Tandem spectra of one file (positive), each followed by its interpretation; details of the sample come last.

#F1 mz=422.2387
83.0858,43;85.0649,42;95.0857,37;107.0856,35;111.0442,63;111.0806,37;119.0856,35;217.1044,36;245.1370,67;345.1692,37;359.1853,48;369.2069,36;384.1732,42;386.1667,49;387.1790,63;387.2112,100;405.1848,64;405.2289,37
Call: The ion is C19H36NO9+. A better scan would help confirm this. tR 514 s.

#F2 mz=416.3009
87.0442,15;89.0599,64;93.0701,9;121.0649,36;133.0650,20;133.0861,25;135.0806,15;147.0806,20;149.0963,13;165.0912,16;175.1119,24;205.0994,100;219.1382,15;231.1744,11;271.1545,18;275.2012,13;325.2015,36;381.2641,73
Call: Ion C22H42NO6+, likely [M+NH4]+ of C22H38O6; structure open. Confidence 0.95. tR 516 s.
Peak formulas, by exact mass: m/z 381.2641 C22H37O5+; m/z 271.1545 C14H23O5+; m/z 219.1382 C14H19O2+; m/z 175.1119 C12H15O+; m/z 165.0912 C10H13O2+; m/z 149.0963 C10H13O+; m/z 147.0806 C10H11O+; m/z 135.0806 C9H11O+; m/z 133.0650 C9H9O+; m/z 121.0649 C8H9O+; m/z 93.0701 C7H9+; m/z 87.0442 C4H7O2+

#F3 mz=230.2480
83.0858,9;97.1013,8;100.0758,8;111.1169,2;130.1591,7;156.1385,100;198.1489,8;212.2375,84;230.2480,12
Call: Ion C14H32NO+, likely [M+H]+ of C14H31NO; structure open. tR 517 s.

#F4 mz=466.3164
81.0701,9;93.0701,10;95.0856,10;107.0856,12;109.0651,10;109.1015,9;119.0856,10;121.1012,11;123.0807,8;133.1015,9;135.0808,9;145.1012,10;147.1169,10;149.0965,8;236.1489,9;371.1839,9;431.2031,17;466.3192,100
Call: Tentative composition C26H44NO6+. Confidence 0.83. tR 519 s.
Peak formulas, by exact mass: m/z 466.3192 precursor; m/z 236.1489 C10H22NO5+; m/z 149.0965 C10H13O+; m/z 147.1169 C11H15+; m/z 145.1012 C11H13+; m/z 135.0808 C9H11O+; m/z 133.1015 C10H13+; m/z 123.0807 C8H11O+; m/z 121.1012 C9H13+; m/z 119.0856 C9H11+; m/z 109.1015 C8H13+; m/z 109.0651 C7H9O+; m/z 107.0856 C8H11+; m/z 95.0856 C7H11+; m/z 93.0701 C7H9+; m/z 81.0701 C6H9+

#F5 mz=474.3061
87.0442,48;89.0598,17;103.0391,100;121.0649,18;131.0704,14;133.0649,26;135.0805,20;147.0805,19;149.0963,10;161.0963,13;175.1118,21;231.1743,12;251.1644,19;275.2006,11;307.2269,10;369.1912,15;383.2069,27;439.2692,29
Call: Ion C24H44NO8+, likely [M+NH4]+ of C24H40O8; structure open. Confidence 0.89. tR 529 s.
Peak formulas, by exact mass: m/z 439.2692 C24H39O7+; m/z 307.2269 C19H31O3+; m/z 251.1644 C15H23O3+; m/z 231.1743 C16H23O+; m/z 175.1118 C12H15O+; m/z 161.0963 C11H13O+; m/z 149.0963 C10H13O+; m/z 147.0805 C10H11O+; m/z 135.0805 C9H11O+; m/z 133.0649 C9H9O+; m/z 131.0704 C6H11O3+; m/z 121.0649 C8H9O+; m/z 103.0391 C4H7O3+; m/z 89.0598 C4H9O2+; m/z 87.0442 C4H7O2+

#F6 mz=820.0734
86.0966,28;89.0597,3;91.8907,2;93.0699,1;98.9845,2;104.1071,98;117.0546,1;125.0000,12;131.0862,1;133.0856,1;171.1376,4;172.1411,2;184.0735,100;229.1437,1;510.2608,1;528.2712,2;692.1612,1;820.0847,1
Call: Small ions: 104.1071 C5H14NO+, 86.0966 C5H12N+. Often a marker: 104.1071 (choline); isomers are possible. No confident formula. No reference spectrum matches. tR 532 s.

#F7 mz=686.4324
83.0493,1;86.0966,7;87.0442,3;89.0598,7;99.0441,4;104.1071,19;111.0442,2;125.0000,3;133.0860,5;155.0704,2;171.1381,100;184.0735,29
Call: Ion C32H64NO14+, likely [M+NH4]+ of C32H60O14; structure open. Confidence 0.88. tR 542 s.
Peak formulas, by exact mass: m/z 184.0735 C9H12O4+•; m/z 171.1381 C10H19O2+; m/z 133.0860 C6H13O3+; m/z 89.0598 C4H9O2+
Possible structures for C32H60O14 [M+NH4]+ (probability): CCCCCCCC(=O)OCCOCCOCCOCCOCCOCCOCCOCCOCCOC(=O)CCCCC(=O)O 0.12; CCCCC(CC)C(=O)OCCOCCOCCOCCOCCOCCOCCOCCOCCOC(=O)CCCCC(=O)O 0.04; other 0.84

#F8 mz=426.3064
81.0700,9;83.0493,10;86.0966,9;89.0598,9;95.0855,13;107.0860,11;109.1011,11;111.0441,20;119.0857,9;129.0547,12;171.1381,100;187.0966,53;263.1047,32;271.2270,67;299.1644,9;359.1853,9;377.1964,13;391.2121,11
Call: Small ions: 171.1381 C10H19O2+, 129.0547 C6H9O3+, 119.0857 C9H11+, 111.0441 C6H7O2+, 109.1011 C8H13+, 107.0860 C8H11+, 95.0855 C7H11+, 89.0598 C4H9O2+, 86.0966 C5H12N+, 83.0493 C5H7O+, 81.0700 C6H9+. Formula candidates: C20H44NO8+ (score 0.16, explains 68%). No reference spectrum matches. tR 545 s.

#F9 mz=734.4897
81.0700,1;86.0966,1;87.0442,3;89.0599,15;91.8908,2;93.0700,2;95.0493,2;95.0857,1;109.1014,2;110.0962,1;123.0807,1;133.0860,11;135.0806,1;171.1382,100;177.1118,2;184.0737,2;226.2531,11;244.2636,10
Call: Likely CCCCCCCC(=O)OCCOCCOCCOCCOCCOCCOCCOCCOCCOCCOCCOCCOCCO (C34H68O15, [M+NH4]+). Class: Fatty Acyls. Confidence 0.70. tR 549 s.
Peak formulas, by exact mass: m/z 244.2636 C15H34NO+; m/z 226.2531 C15H32N+; m/z 171.1382 C10H19O2+; m/z 133.0860 C6H13O3+; m/z 89.0599 C4H9O2+
Possible structures for C34H68O15 [M+NH4]+ (probability): CCCCCCCC(=O)OCCOCCOCCOCCOCCOCCOCCOCCOCCOCCOCCOCCOCCO 0.70; CCCCC(CC)C(=O)OCCOCCOCCOCCOCCOCCOCCOCCOCCOCCOCCOCCOCCO 0.04; other 0.26

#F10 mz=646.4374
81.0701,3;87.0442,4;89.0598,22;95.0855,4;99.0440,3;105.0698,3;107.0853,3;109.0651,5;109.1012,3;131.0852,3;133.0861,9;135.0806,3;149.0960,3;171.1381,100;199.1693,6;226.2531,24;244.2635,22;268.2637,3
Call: Tentative composition C30H64NO13+. Confidence 0.53. tR 549 s.
Peak formulas, by exact mass: m/z 244.2635 C15H34NO+; m/z 226.2531 C15H32N+; m/z 199.1693 C12H23O2+; m/z 171.1381 C10H19O2+; m/z 133.0861 C6H13O3+; m/z 109.0651 C7H9O+; m/z 95.0855 C7H11+; m/z 89.0598 C4H9O2+
Possible structures for C30H60O13 [M+NH4]+ (probability): CCCCC(CC)C(=O)OCCOCCOCCOCCOCCOCCOCCOCCOCCOCCOCCO 0.07; CCCCCCCC(=O)OCCOCCOCCOCCOCCOCCOCCOCCOCCOCCOCCO 0.03; other 0.90

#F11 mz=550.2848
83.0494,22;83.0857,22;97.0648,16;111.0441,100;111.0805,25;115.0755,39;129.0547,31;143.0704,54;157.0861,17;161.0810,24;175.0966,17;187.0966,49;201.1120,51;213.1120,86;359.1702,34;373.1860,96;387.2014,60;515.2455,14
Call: Tentative composition C25H44NO12+. tR 558 s.
Peak formulas, by exact mass: m/z 387.2014 C19H31O8+; m/z 373.1860 C18H29O8+; m/z 359.1702 C17H27O8+; m/z 213.1120 C11H17O4+; m/z 201.1120 C10H17O4+; m/z 187.0966 C9H15O4+; m/z 175.0966 C8H15O4+; m/z 161.0810 C7H13O4+; m/z 157.0861 C8H13O3+; m/z 143.0704 C7H11O3+; m/z 129.0547 C6H9O3+; m/z 115.0755 C6H11O2+; m/z 111.0805 C7H11O+; m/z 111.0441 C6H7O2+; m/z 97.0648 C6H9O+; m/z 83.0857 C6H11+; m/z 83.0494 C5H7O+

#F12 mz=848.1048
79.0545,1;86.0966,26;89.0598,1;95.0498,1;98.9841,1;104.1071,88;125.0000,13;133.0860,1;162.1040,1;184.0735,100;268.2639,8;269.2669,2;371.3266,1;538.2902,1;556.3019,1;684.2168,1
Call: Small ions: 104.1071 C5H14NO+, 86.0966 C5H12N+. Often a marker: 104.1071 (choline); isomers are possible. No confident formula. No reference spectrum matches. tR 561 s.

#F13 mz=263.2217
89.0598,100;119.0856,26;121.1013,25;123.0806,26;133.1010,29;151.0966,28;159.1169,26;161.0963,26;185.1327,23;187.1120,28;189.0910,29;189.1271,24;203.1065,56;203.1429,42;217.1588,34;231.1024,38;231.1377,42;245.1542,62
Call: The ion is C14H31O4+. A better scan would help confirm this. Some main peaks are unassigned, so the spectrum may be mixed. tR 567 s.

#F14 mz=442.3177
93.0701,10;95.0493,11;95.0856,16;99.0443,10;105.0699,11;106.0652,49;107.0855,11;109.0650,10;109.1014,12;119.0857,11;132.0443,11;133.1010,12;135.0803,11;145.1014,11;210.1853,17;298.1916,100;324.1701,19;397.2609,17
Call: Mass differences fit C2H7N to 397.2609. Small ions: 145.1014 C11H13+, 135.0803 C9H11O+, 133.1010 C10H13+, 119.0857 C9H11+, 109.1014 C8H13+, 109.0650 C7H9O+, 107.0855 C8H11+, 106.0652 C7H8N+, 105.0699 C8H9+, 99.0443 C5H7O2+, 95.0856 C7H11+, 95.0493 C6H7O+, 93.0701 C7H9+. No confident formula. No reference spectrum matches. tR 568 s.

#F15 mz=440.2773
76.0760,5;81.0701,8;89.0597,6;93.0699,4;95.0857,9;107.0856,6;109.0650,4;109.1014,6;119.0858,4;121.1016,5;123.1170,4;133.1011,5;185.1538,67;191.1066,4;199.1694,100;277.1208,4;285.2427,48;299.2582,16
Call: Tentative composition C20H43NO7P+. Confidence 0.53. tR 574 s.
Peak formulas, by exact mass: m/z 299.2582 C18H35O3+; m/z 285.2427 C17H33O3+; m/z 199.1694 C12H23O2+; m/z 191.1066 C12H15O2+; m/z 185.1538 C11H21O2+; m/z 133.1011 C10H13+; m/z 123.1170 C9H15+; m/z 121.1016 C9H13+; m/z 109.1014 C8H13+; m/z 107.0856 C8H11+; m/z 95.0857 C7H11+; m/z 89.0597 C4H9O2+; m/z 81.0701 C6H9+; m/z 76.0760 C3H10NO+

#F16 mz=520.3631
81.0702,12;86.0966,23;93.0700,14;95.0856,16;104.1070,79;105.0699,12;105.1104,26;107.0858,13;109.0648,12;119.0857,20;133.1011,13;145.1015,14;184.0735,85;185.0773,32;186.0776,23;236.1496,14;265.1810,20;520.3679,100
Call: Small ions: 145.1015 C11H13+, 133.1011 C10H13+, 119.0857 C9H11+, 109.0648 C7H9O+, 107.0858 C8H11+, 105.0699 C8H9+, 104.1070 C5H14NO+, 95.0856 C7H11+, 93.0700 C7H9+, 86.0966 C5H12N+, 81.0702 C6H9+. Often a marker: 104.1070 (choline); isomers are possible. No confident formula. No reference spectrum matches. tR 574 s.

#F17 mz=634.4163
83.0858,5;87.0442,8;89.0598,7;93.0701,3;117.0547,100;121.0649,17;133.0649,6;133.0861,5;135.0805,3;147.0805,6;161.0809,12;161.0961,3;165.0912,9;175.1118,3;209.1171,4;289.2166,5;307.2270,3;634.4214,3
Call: Formula candidates: C32H60NO11+ (score 0.87, explains 100%). Top candidate: [M+NH4]+ of C32H56O11. Assuming C32H60NO11+: peaks explained: 289.2166 C19H29O2+, 209.1171 C12H17O3+, 165.0912 C10H13O2+, 161.0809 C7H13O4+, 147.0805 C10H11O+, 133.0861 C6H13O3+, 133.0649 C9H9O+, 121.0649 C8H9O+, 117.0547 C5H9O3+, 89.0598 C4H9O2+, 87.0442 C4H7O2+, 83.0858 C6H11+. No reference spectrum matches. tR 580 s.

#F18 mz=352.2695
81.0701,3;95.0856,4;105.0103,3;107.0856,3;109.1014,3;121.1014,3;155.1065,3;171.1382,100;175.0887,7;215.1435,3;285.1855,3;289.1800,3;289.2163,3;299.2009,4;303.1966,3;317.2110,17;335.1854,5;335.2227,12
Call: Tentative composition C17H38NO6+. Confidence 0.56. tR 584 s.
Peak formulas, by exact mass: m/z 171.1382 C10H19O2+; m/z 95.0856 C7H11+

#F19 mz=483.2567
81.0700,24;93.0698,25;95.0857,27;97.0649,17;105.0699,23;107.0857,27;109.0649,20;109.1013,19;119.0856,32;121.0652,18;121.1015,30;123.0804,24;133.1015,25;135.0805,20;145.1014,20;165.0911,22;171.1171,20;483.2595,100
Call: Tentative composition C23H40NaO9+. tR 599 s.
Peak formulas, by exact mass: m/z 483.2595 precursor; m/z 171.1171 C13H15+; m/z 165.0911 C10H13O2+; m/z 145.1014 C11H13+; m/z 135.0805 C9H11O+; m/z 133.1015 C10H13+; m/z 123.0804 C8H11O+; m/z 121.1015 C9H13+; m/z 121.0652 C8H9O+; m/z 119.0856 C9H11+; m/z 109.1013 C8H13+; m/z 109.0649 C7H9O+; m/z 107.0857 C8H11+; m/z 105.0699 C8H9+; m/z 97.0649 C6H9O+; m/z 95.0857 C7H11+; m/z 93.0698 C7H9+; m/z 81.0700 C6H9+

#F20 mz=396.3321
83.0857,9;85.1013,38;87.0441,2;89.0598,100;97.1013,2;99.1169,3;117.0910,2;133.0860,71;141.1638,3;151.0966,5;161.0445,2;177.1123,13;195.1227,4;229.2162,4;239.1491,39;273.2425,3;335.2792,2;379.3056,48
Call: [M+NH4]+ of C20H42O6; a weak lead is 2-[2-[2-[2-(2-decoxyethoxy)ethoxy]ethoxy]ethoxy]ethanol, CCCCCCCCCCOCCOCCOCCOCCOCCO or something close to it. Class: Organooxygen compounds. Confidence 0.51. tR 603 s.
Peak formulas, by exact mass: m/z 379.3056 C20H43O6+; m/z 239.1491 C10H23O6+; m/z 195.1227 C8H19O5+; m/z 177.1123 C8H17O4+; m/z 151.0966 C6H15O4+; m/z 133.0860 C6H13O3+; m/z 89.0598 C4H9O2+; m/z 85.1013 C6H13+; m/z 83.0857 C6H11+
Possible structures for C20H42O6 [M+NH4]+ (probability): 2-[2-[2-[2-(2-decoxyethoxy)ethoxy]ethoxy]ethoxy]ethanol, CCCCCCCCCCOCCOCCOCCOCCOCCO 0.51; CCCCC(C)CCCCOCCOCCOCCOCCOCCO 0.06; CCCCCCC(C)CCOCCOCCOCCOCCOCCO 0.05; CC(C)CCCCCCCOCCOCCOCCOCCOCCO 0.04; CCCCCC(C)CCCOCCOCCOCCOCCOCCO 0.04; other 0.30

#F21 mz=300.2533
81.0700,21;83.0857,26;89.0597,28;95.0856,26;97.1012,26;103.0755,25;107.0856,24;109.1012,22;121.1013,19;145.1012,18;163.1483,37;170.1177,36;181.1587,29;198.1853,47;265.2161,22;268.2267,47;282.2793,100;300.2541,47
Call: The ion is C17H34NO3+. Confidence 0.99. tR 608 s.
Peak formulas, by exact mass: m/z 300.2541 precursor; m/z 268.2267 C16H30NO2+; m/z 265.2161 C17H29O2+; m/z 198.1853 C12H24NO+; m/z 181.1587 C12H21O+; m/z 170.1177 C9H16NO2+; m/z 163.1483 C12H19+; m/z 145.1012 C11H13+; m/z 121.1013 C9H13+; m/z 109.1012 C8H13+; m/z 107.0856 C8H11+; m/z 103.0755 C5H11O2+; m/z 97.1012 C7H13+; m/z 95.0856 C7H11+; m/z 83.0857 C6H11+; m/z 81.0700 C6H9+

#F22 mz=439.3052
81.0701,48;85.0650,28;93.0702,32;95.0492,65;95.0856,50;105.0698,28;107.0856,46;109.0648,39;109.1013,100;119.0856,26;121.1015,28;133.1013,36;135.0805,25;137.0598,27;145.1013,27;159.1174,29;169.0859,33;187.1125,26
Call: Ion C25H43O6+, likely [M+H]+ of C25H42O6; structure open. Confidence 0.88. tR 610 s.
Peak formulas, by exact mass: m/z 187.1125 C13H15O+; m/z 169.0859 C9H13O3+; m/z 159.1174 C12H15+; m/z 145.1013 C11H13+; m/z 137.0598 C8H9O2+; m/z 135.0805 C9H11O+; m/z 133.1013 C10H13+; m/z 121.1015 C9H13+; m/z 119.0856 C9H11+; m/z 109.1013 C8H13+; m/z 109.0648 C7H9O+; m/z 107.0856 C8H11+; m/z 105.0698 C8H9+; m/z 95.0856 C7H11+; m/z 95.0492 C6H7O+; m/z 93.0702 C7H9+; m/z 85.0650 C5H9O+; m/z 81.0701 C6H9+

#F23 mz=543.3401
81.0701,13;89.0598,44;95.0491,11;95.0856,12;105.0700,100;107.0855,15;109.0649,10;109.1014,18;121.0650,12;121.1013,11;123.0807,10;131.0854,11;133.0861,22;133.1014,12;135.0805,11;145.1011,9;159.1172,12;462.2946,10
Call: Small ions: 159.1172 C12H15+, 145.1011 C11H13+, 135.0805 C9H11O+, 133.1014 C10H13+, 133.0861 C6H13O3+, 131.0854 C10H11+, 123.0807 C8H11O+, 121.1013 C9H13+, 121.0650 C8H9O+, 109.1014 C8H13+, 109.0649 C7H9O+, 107.0855 C8H11+, 105.0700 C8H9+, 95.0856 C7H11+, 95.0491 C6H7O+, 89.0598 C4H9O2+, 81.0701 C6H9+. Often a marker: 133.0861 (polyethylene glycol unit), 89.0598 (polyethylene glycol unit); isomers are possible. No confident formula. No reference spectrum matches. tR 611 s.

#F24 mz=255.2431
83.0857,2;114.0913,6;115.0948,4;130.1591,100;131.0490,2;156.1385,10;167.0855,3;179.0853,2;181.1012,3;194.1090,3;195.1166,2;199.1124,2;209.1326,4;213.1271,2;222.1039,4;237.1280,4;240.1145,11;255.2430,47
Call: Small ions: 156.1385 C9H18NO+, 130.1591 C8H20N+, 114.0913 C6H12NO+. Formula candidates: C15H31N2O+ (score 0.47, explains 46%). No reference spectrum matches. tR 612 s.

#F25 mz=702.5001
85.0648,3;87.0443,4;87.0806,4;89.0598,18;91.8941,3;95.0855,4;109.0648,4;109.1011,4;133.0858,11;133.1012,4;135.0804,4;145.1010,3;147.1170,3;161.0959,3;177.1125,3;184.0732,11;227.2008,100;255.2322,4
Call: [M+NH4]+ of C34H68O13; a weak lead is CCCCCCCCCCCC(=O)OCCOCCOCCOCCOCCOCCOCCOCCOCCOCCOCCO or something close to it. Class: Fatty Acyls. Confidence 0.64. tR 624 s.
Peak formulas, by exact mass: m/z 255.2322 C16H31O2+; m/z 227.2008 C14H27O2+; m/z 184.0732 C9H12O4+•; m/z 133.0858 C6H13O3+; m/z 109.1011 C8H13+; m/z 89.0598 C4H9O2+
Possible structures for C34H68O13 [M+NH4]+ (probability): CCCCCCCCCCCC(=O)OCCOCCOCCOCCOCCOCCOCCOCCOCCOCCOCCO 0.64; other 0.36

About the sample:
Source given for the study: Ocean Environmental Samples
Instrument: Q Exactive
Method: Q Exactive LC-MS
Study: 220420 PlumesBlooms EnvMetabOrbi
Repository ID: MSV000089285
